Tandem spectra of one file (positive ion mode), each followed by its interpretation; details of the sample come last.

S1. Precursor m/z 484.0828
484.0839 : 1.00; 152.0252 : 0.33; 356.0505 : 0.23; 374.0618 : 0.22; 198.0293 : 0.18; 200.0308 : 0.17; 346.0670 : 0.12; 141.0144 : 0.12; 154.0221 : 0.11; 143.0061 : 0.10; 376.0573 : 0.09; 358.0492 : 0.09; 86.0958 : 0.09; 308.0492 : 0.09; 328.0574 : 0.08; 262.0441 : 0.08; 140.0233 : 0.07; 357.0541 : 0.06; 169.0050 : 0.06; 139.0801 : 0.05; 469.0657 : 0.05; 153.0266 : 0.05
Tentatively O=C(O)C1OC(OC(=O)C(c2ccccc2Cl)N2CCc3sccc3C2)C(O)C(O)C1O or a related isomer (C21H22ClNO8S, [M+H]+). Class: Organooxygen compounds. Elutes at 216 s.
Candidates for C21H22ClNO8S [M+H]+, with the chance of each: O=C(O)C1OC(OC(=O)C(c2ccccc2Cl)N2CCc3sccc3C2)C(O)C(O)C1O (0.41); other (0.59)
Peak assignments: 86.0958 C5H12N+; 152.0252 C8H7ClN+; 169.0050 C8H6ClO2+; 200.0308 C5H11ClNO5+; 262.0441 C14H13ClNS+; 308.0492 C15H15ClNO2S+ (loss of C6H8O6); 328.0574 C14H15ClNO6+ (loss of C7H8O2S); 346.0670 C17H14O8+•; 356.0505 C19H15ClNO2S+ (loss of C2H8O6); 358.0492 C18H14O6S+•; 374.0618 C15H17ClNO8+ (loss of C6H6S); 376.0573 C18H15ClNO6+ (loss of C3H8O2S); 484.0839 precursor

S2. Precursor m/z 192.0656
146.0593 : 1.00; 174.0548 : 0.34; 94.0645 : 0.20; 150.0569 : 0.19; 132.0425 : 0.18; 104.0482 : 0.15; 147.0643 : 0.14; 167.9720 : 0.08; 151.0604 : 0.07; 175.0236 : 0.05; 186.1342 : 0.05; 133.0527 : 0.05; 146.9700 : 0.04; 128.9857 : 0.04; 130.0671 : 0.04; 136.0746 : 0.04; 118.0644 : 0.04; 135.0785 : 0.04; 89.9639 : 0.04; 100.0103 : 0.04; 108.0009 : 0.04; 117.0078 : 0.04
Ion formula C10H10NO3+; adduct and structure open. A better scan would help confirm this. Elutes at 215 s.
Candidates for C10H9NO3 [M+H]+, with the chance of each: (2-oxo-2,3-dihydro-1H-indol-3-yl)acetic acid, O=C(O)CC1C(O)=Nc2ccccc21 (0.14); other (0.86)
Peak assignments: 94.0645 C6H8N+ (loss of C4H2O3); 118.0644 C8H8N+ (loss of C2H2O3); 136.0746 C8H10NO+ (loss of C2O2); 146.0593 C9H8NO+ (loss of CH2O2); 174.0548 C10H8NO2+ (loss of H2O)

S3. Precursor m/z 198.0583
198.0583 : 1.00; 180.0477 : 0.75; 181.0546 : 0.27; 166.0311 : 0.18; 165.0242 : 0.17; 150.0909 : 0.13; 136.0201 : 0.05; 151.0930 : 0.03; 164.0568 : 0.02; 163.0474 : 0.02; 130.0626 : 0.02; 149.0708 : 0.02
C9H12NO2S+; most likely C9H11NO2S as [M+H]+. No structure assigned. Elutes at 212 s.
Peak assignments: 150.0909 C9H12NO+ (loss of OS); 165.0242 C8H7NOS+•; 166.0311 C8H8NOS+ (loss of CH4O); 180.0477 C9H10NOS+ (loss of H2O); 181.0546 C9H11NOS+•; 198.0583 precursor

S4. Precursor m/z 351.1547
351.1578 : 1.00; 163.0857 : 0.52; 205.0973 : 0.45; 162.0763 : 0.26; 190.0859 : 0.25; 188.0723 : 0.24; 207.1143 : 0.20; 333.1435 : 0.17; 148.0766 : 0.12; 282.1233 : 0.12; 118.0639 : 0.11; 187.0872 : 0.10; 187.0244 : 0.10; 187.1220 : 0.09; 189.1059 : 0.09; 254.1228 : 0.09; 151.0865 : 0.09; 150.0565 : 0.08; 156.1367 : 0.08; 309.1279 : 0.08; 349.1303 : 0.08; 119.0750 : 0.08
Losses from the precursor: H2O to 333.1435, C6H10O4 to 205.0973. Small ions: 151.0865 C8H11N2O+. Elutes at 217 s.

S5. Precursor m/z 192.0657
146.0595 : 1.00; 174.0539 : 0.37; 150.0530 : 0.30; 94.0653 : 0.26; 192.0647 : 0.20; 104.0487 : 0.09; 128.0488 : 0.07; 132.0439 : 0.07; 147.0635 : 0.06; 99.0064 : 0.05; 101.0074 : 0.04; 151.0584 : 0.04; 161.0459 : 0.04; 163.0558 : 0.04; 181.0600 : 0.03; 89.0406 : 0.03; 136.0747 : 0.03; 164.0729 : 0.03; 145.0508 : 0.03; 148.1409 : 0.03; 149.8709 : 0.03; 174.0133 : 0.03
C10H10NO3+; most likely C10H9NO3 as [M+H]+. No structure assigned. Elutes at 216 s.
Peak assignments: 94.0653 C6H8N+ (loss of C4H2O3); 104.0487 C7H6N+ (loss of C3H4O3); 128.0488 C9H6N+ (loss of CH2O2 + H2O); 132.0439 C8H6NO+ (loss of C2H4O2); 146.0595 C9H8NO+ (loss of CH2O2); 174.0539 C10H8NO2+ (loss of H2O); 192.0647 precursor

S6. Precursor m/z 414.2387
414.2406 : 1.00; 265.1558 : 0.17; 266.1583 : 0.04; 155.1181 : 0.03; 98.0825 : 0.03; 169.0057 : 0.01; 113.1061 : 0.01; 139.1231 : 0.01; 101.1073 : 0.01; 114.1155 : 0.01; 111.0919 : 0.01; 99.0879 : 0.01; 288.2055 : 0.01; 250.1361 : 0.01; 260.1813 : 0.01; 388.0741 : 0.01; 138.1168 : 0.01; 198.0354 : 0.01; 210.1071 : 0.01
Small ions: 139.1231 C8H15N2+, 111.0919 C6H11N2+, 101.1073 C5H13N2+. Elutes at 219 s.

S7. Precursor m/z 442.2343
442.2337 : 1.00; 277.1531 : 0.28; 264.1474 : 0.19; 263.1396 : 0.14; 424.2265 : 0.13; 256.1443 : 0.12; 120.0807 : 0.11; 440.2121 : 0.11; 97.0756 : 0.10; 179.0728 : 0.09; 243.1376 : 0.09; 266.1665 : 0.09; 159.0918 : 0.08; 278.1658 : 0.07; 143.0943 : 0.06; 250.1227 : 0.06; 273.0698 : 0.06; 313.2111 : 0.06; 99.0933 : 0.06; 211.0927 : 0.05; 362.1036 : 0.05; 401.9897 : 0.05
Small ions: 159.0918 C10H11N2+, 120.0807 C8H10N+, 97.0756 C5H9N2+. Elutes at 222 s.

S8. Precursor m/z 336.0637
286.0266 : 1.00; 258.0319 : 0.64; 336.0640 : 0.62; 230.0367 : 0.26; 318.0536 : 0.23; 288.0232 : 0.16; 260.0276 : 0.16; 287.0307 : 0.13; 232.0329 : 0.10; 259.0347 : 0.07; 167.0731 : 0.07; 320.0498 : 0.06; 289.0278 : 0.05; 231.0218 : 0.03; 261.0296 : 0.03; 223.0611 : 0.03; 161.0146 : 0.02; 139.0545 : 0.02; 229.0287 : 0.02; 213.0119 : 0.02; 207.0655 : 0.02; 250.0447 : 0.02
Tentatively COC(=O)c1c(C)nc(CO)c(C(=O)O)c1-c1ccccc1Cl or a related isomer (C16H14ClNO5, [M+H]+). Class: Benzene and substituted derivatives. Elutes at 226 s.
Candidates for C16H14ClNO5 [M+H]+, with the chance of each: COC(=O)c1c(C)nc(CO)c(C(=O)O)c1-c1ccccc1Cl (0.47); COC(=O)c1c(CO)nc(C)c(C(=O)O)c1-c1ccccc1Cl (in silico) (0.06); other (0.47)
Peak assignments: 230.0367 C13H9ClNO+ (loss of C3H6O4); 258.0319 C14H9ClNO2+ (loss of C2H6O3); 286.0266 C15H9ClNO3+ (loss of CH6O2); 336.0640 precursor

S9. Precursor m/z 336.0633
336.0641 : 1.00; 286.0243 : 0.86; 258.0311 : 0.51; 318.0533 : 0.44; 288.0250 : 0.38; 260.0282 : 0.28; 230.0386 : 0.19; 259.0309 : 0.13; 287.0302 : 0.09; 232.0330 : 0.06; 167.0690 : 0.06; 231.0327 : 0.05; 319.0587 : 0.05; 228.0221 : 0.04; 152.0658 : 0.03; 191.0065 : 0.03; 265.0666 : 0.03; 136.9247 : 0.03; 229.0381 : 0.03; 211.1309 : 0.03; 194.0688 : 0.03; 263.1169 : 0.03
Ion formula probably C16H15ClNO5+. A better scan would help confirm this. Elutes at 222 s.

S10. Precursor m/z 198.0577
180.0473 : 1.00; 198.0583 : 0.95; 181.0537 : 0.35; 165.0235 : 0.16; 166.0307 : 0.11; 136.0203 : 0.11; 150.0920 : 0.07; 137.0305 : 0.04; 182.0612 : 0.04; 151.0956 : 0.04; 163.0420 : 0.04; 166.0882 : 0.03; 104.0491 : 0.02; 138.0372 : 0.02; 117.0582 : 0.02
Ion formula probably C9H12NO2S+. This spectrum alone may not be enough to confirm it. Elutes at 210 s.
Peak assignments: 136.0203 C7H6NS+ (loss of C2H6O2); 165.0235 C8H7NOS+•; 180.0473 C9H10NOS+ (loss of H2O); 198.0583 precursor

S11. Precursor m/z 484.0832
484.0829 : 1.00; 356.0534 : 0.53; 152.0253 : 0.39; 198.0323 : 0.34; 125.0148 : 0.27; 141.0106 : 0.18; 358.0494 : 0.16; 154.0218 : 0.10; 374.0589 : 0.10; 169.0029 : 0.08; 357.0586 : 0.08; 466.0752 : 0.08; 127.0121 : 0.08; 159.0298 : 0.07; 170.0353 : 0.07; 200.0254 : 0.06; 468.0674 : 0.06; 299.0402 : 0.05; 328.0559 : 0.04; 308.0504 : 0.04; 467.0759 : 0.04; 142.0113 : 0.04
Tentatively O=C(O)C1OC(OC(=O)C(c2ccccc2Cl)N2CCc3sccc3C2)C(O)C(O)C1O or a related isomer (C21H22ClNO8S, [M+H]+). Elutes at 214 s.
Candidates for C21H22ClNO8S [M+H]+, with the chance of each: O=C(O)C1OC(OC(=O)C(c2ccccc2Cl)N2CCc3sccc3C2)C(O)C(O)C1O (0.42); other (0.58)
Peak assignments: 125.0148 C7H6Cl+; 141.0106 C7H6ClO+; 152.0253 C8H7ClN+; 170.0353 C11H6O2+•; 200.0254 C12H7ClN+; 308.0504 C15H15ClNO2S+ (loss of C6H8O6); 328.0559 C18H15ClNOS+ (loss of C3H8O7); 356.0534 C15H15ClNO7+ (loss of C6H8OS); 358.0494 C15H17ClNO5S+ (loss of C6H6O3); 484.0829 precursor

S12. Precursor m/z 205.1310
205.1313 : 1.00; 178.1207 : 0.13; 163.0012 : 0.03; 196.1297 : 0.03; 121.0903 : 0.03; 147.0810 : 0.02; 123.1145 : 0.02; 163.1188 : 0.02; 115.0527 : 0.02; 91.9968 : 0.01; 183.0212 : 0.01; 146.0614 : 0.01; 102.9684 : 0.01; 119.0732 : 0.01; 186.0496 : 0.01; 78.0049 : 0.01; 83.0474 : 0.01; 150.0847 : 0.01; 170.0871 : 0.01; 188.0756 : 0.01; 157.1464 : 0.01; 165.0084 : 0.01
Ion formula C10H18N2NaO+; adduct and structure open. A better scan would help confirm this. Elutes at 226 s.

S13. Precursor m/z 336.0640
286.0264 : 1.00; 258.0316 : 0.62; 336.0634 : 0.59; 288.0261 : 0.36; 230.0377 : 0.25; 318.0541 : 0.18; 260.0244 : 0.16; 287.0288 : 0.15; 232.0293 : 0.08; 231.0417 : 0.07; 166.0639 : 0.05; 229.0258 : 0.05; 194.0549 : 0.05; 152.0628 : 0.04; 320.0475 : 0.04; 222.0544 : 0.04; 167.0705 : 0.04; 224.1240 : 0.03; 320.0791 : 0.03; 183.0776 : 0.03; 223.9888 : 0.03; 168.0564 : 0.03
Tentatively COC(=O)c1c(C)nc(CO)c(C(=O)O)c1-c1ccccc1Cl or a related isomer (C16H14ClNO5, [M+H]+). Elutes at 221 s.
Candidates for C16H14ClNO5 [M+H]+, with the chance of each: COC(=O)c1c(C)nc(CO)c(C(=O)O)c1-c1ccccc1Cl (0.46); COC(=O)c1c(CO)nc(C)c(C(=O)O)c1-c1ccccc1Cl (in silico) (0.06); other (0.48)
Peak assignments: 166.0639 C12H8N+ (loss of C4H7ClO5); 229.0258 C10H10ClO4+ (loss of C6H5NO); 258.0316 C14H9ClNO2+ (loss of C2H6O3); 286.0264 C15H9ClNO3+ (loss of CH6O2); 336.0634 precursor

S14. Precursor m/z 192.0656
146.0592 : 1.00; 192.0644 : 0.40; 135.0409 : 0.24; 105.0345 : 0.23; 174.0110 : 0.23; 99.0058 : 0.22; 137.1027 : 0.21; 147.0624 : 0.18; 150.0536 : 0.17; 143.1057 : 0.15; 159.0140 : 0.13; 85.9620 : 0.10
Ion formula C10H10NO3+; adduct and structure open. A better scan would help confirm this. Elutes at 220 s.

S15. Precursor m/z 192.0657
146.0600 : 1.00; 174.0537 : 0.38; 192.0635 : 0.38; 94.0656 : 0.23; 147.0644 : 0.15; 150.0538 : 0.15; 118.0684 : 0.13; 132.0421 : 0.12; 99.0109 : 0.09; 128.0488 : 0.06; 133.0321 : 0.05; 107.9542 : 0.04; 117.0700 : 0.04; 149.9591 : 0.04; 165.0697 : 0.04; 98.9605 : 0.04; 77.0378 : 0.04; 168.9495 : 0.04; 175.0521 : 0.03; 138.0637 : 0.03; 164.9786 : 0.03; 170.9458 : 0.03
C10H10NO3+; most likely C10H9NO3 as [M+H]+. No structure assigned. A better scan would help confirm this. Elutes at 218 s.
Peak assignments: 94.0656 C6H8N+ (loss of C4H2O3); 117.0700 C9H9+ (loss of CHNO3); 128.0488 C9H6N+ (loss of CH2O2 + H2O); 146.0600 C9H8NO+ (loss of CH2O2); 150.0538 C8H8NO2+ (loss of C2H2O); 174.0537 C10H8NO2+ (loss of H2O); 192.0635 precursor

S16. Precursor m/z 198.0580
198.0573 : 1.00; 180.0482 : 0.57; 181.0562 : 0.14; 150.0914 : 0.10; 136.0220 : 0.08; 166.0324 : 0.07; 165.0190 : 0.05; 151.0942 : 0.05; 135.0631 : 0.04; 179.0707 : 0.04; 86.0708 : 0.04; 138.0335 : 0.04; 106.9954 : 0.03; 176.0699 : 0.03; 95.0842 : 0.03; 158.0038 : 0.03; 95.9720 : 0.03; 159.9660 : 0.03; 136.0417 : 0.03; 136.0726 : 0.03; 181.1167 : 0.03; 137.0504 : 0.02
Ion formula probably C9H12NO2S+. This spectrum alone may not be enough to confirm it. Elutes at 213 s.
Peak assignments: 136.0220 C7H6NS+ (loss of C2H6O2); 150.0914 C9H12NO+ (loss of OS); 166.0324 C8H8NOS+ (loss of CH4O); 180.0482 C9H10NOS+ (loss of H2O); 198.0573 precursor

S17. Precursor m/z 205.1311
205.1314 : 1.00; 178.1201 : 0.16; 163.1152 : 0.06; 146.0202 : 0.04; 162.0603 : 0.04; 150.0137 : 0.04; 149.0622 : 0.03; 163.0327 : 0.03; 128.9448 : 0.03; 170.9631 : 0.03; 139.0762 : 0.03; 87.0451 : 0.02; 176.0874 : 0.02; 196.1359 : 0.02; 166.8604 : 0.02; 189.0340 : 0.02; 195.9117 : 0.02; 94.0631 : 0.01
Ion formula C10H18N2NaO+; adduct and structure open. A better scan would help confirm this. Elutes at 225 s.

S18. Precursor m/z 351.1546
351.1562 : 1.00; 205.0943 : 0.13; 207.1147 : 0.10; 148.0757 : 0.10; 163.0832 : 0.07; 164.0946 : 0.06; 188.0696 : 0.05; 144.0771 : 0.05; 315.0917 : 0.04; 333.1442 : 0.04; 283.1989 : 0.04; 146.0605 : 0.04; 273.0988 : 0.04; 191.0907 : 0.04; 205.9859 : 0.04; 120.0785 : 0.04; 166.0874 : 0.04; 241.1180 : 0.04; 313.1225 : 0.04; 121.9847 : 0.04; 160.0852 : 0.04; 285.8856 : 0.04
C17H23N2O6+; most likely C17H22N2O6 as [M+H]+. No structure assigned. A better scan would help confirm this. Elutes at 218 s.
Peak assignments: 146.0605 C9H8NO+; 148.0757 C9H10NO+; 164.0946 C9H12N2O+•; 188.0696 C11H10NO2+ (loss of C6H13NO4); 191.0907 C8H15O5+ (loss of C9H8N2O); 241.1180 C11H17N2O4+ (loss of C6H6O2); 273.0988 C15H15NO4+•; 333.1442 C17H21N2O5+ (loss of H2O); 351.1562 precursor

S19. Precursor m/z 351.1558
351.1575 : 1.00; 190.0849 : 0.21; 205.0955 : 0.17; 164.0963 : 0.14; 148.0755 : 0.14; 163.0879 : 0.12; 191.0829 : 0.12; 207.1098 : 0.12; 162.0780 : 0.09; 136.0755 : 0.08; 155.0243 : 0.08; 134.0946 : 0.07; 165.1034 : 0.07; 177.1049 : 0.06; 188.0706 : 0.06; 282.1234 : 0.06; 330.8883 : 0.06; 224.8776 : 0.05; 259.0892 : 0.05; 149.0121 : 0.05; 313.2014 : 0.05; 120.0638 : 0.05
Losses from the precursor: C8H13NO5 to 148.0755. Small ions: 136.0755 C8H10NO+. Elutes at 219 s.

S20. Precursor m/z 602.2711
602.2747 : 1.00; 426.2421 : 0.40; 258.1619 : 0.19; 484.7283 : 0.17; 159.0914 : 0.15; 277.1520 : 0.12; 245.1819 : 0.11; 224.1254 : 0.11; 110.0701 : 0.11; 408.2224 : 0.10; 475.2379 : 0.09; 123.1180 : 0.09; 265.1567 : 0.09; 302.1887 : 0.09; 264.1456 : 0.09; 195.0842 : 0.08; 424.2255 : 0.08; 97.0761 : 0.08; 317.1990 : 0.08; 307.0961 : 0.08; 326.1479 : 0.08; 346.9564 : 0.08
Small ions: 159.0914 C10H11N2+, 97.0761 C5H9N2+. Elutes at 215 s.

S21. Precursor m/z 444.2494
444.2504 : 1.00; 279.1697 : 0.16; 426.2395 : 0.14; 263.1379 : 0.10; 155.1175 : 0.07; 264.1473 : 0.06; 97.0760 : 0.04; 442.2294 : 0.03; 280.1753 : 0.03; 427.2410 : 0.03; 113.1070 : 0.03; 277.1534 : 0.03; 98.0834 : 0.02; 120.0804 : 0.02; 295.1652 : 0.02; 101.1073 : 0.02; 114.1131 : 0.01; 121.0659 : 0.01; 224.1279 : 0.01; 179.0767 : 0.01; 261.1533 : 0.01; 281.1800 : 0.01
C24H34N3O5+; most likely C24H33N3O5 as [M+H]+. No structure assigned. Class: Phenol ethers. Elutes at 213 s.
Candidates for C24H33N3O5 [M+H]+, with the chance of each: COc1ccccc1OCC(O)CN1CCN(CC(=O)Nc2c(C)cccc2CO)CC1 (0.48); COc1ccccc1OCC(O)CN1CCN(CC(=O)Nc2c(C)ccc(O)c2C)CC1 (0.03); other (0.49)
Peak assignments: 97.0760 C5H9N2+; 101.1073 C5H13N2+; 113.1070 C6H13N2+; 120.0804 C8H10N+; 155.1175 C8H15N2O+; 224.1279 C12H18NO3+; 263.1379 C14H19N2O3+ (loss of C10H15NO2); 277.1534 C15H21N2O3+ (loss of C9H13NO2); 279.1697 C15H23N2O3+ (loss of C9H11NO2); 295.1652 C15H23N2O4+ (loss of C9H11NO); 444.2504 precursor

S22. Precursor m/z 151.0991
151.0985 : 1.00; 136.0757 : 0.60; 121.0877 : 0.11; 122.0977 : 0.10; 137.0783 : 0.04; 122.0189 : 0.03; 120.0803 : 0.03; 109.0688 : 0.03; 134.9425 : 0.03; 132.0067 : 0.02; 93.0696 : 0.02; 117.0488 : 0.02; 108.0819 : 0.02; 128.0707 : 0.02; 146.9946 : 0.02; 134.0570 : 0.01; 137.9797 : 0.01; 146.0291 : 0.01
Losses from the precursor: CH2O to 121.0877. Small ions: 136.0757 C8H10NO+. Elutes at 212 s.

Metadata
Species: Homo sapiens
Instrument: maXis 4G
Preparation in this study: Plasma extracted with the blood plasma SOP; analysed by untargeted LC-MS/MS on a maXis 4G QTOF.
Material: blood plasma
Clinical group: healthy
Dataset: Nobel twin study blood plasma
Tags: blood, serum, twins, NAFLD, Cirrhosis
